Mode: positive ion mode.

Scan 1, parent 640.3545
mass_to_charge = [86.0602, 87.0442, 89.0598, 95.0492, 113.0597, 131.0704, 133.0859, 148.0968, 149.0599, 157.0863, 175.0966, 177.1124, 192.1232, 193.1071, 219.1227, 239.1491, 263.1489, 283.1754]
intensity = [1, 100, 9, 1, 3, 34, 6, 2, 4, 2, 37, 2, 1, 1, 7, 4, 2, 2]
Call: Candidate ion formulas, none certain: C29H54NO14+, score 0.86. The first would be C29H50O14 as [M+NH4]+. Assuming C29H54NO14+: fragments: 219.1227 C10H19O5+, 175.0966 C8H15O4+, 131.0704 C6H11O3+, 89.0598 C4H9O2+, 87.0442 C4H7O2+. RT 386 s.

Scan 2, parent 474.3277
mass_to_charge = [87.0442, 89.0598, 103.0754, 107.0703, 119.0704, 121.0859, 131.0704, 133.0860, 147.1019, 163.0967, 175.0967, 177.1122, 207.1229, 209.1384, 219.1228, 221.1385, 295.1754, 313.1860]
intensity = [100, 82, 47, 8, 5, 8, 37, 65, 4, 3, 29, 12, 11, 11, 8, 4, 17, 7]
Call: C21H48NO10+; most likely C21H44O10 as [M+NH4]+. No structure assigned. Likely class: Organooxygen compounds. (p = 0.88). RT 388 s.
Possible structures for C21H44O10 [M+NH4]+ (probability): CCCOCCOCCOCCOCCOCCOCCOCCOCCOCCO, p=0.10 | CC(O)COC(C)COC(C)COCCOCCOCCOCCOCCOCCO (in silico), p=0.08 | CC(CO)OCC(C)OCC(C)OCCOCCOCCOCCOCCOCCO (in silico), p=0.07 | CC(C)OCCOCCOCCOCCOCCOCCOCCOCCOCCO, p=0.03 | something else, p=0.72
Peak formulas, by exact mass: 313.1860 C13H29O8+ loss of C8H19NO2 | 221.1385 C10H21O5+ | 219.1228 C10H19O5+ | 209.1384 C9H21O5+ | 207.1229 C9H19O5+ | 177.1122 C8H17O4+ | 175.0967 C8H15O4+ | 147.1019 C7H15O3+ | 131.0704 C6H11O3+ | 121.0859 C5H13O3+ | 119.0704 C5H11O3+ | 107.0703 C4H11O3+ | 103.0754 C5H11O2+ | 89.0598 C4H9O2+ | 87.0442 C4H7O2+

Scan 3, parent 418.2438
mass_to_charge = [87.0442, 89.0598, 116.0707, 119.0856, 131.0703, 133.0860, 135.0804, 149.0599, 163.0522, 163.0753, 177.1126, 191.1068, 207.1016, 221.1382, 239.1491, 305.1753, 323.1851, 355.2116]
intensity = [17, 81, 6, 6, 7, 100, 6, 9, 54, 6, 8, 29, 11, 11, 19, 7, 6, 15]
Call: Ion formula probably C20H36NO8+. (p = 0.59). RT 390 s.
Peak formulas, by exact mass: 355.2116 C19H31O6+ loss of CH5NO2 | 323.1851 C18H27O5+ loss of C2H9NO3 | 305.1753 C18H25O4+ loss of C2H11NO4 | 239.1491 C10H23O6+ loss of C10H13NO2 | 221.1382 C10H21O5+ loss of C10H15NO3 | 207.1016 C12H15O3+ | 191.1068 C12H15O2+ | 177.1126 C8H17O4+ | 163.0753 C10H11O2+ | 149.0599 C9H9O2+ | 135.0804 C9H11O+ | 131.0703 C6H11O3+ | 119.0856 C9H11+ | 116.0707 C5H10NO2+ | 89.0598 C4H9O2+ | 87.0442 C4H7O2+

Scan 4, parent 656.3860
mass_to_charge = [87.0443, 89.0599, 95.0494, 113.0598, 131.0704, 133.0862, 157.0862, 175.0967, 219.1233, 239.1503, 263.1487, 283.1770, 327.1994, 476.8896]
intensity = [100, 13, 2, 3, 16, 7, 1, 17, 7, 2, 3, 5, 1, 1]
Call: Candidate ion formulas, none certain: C30H58NO14+, score 0.83. The first would be C30H54O14 as [M+NH4]+. Assuming C30H58NO14+: fragments: 219.1233 C10H19O5+, 175.0967 C8H15O4+, 131.0704 C6H11O3+, 89.0599 C4H9O2+, 87.0443 C4H7O2+. RT 390 s.

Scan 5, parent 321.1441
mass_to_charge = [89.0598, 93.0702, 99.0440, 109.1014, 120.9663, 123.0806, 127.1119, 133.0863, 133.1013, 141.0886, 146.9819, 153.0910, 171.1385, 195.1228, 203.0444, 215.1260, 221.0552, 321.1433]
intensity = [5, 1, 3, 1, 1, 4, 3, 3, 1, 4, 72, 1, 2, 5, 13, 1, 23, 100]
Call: [M+Na]+ of C12H27O6P, probably Bis(2-butoxyethyl) hydrogen phosphate, CCCCOCCOP(=O)(O)OCCOCCCC. Likely class: Organic phosphoric acids and derivatives. (p = 0.80). RT 390 s.
Possible structures for C12H27O6P [M+Na]+ (probability): Bis(2-butoxyethyl) hydrogen phosphate, CCCCOCCOP(=O)(O)OCCOCCCC, p=0.80 | something else, p=0.20
Peak formulas, by exact mass: 321.1433 C12H27NaO6P+ precursor | 221.0552 C6H15NaO5P+ loss of C6H12O | 203.0444 C6H13NaO4P+ loss of C6H14O2 | 146.9819 C2H5NaO4P+ loss of C10H22O2 | 141.0886 C6H14NaO2+ loss of C6H13O4P | 123.0806 C8H11O+ loss of C4H16NaO5P | 99.0440 C5H7O2+ | 89.0598 C4H9O2+

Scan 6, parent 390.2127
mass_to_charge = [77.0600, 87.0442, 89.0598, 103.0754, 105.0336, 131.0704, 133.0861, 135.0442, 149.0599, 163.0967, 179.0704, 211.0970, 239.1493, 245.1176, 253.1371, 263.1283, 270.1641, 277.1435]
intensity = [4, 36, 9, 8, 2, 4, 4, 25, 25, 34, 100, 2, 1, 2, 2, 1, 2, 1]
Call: Ion formula probably C18H32NO8+. (p = 0.68). RT 391 s.
Peak formulas, by exact mass: 179.0704 C10H11O3+ | 163.0967 C7H15O4+ | 149.0599 C9H9O2+ | 135.0442 C8H7O2+ | 103.0754 C5H11O2+ | 89.0598 C4H9O2+ | 87.0442 C4H7O2+

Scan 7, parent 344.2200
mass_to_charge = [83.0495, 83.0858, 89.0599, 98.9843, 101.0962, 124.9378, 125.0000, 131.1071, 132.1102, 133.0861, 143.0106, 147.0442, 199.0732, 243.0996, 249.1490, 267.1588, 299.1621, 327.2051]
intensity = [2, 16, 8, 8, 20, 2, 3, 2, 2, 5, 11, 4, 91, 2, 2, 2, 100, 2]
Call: Neutral losses: C2H7N to 299.1621. Fragments with one fitting formula: 101.0962 C6H13O+, 89.0599 C4H9O2+, 83.0858 C6H11+. RT 391 s.

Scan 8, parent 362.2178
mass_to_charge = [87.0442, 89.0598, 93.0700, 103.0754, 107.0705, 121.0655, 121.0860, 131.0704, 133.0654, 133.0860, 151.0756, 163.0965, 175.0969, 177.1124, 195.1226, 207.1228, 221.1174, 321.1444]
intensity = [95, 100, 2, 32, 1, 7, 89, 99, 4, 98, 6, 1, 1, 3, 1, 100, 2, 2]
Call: Candidate ion formulas, none certain: C17H32NO7+, score 0.79. Assuming C17H32NO7+: fragments: 207.1228 C9H19O5+, 151.0756 C9H11O2+, 131.0704 C6H11O3+, 121.0860 C5H13O3+, 121.0655 C8H9O+, 103.0754 C5H11O2+, 89.0598 C4H9O2+, 87.0442 C4H7O2+. RT 392 s.

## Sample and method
Source given for the study: Ocean Environmental Samples
Mass spectrometer: Q Exactive
Study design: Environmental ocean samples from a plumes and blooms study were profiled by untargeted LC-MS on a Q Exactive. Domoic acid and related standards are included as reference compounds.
Method: Q Exactive LC-MS
Study: 220420 PlumesBlooms EnvMetabOrbi
Repository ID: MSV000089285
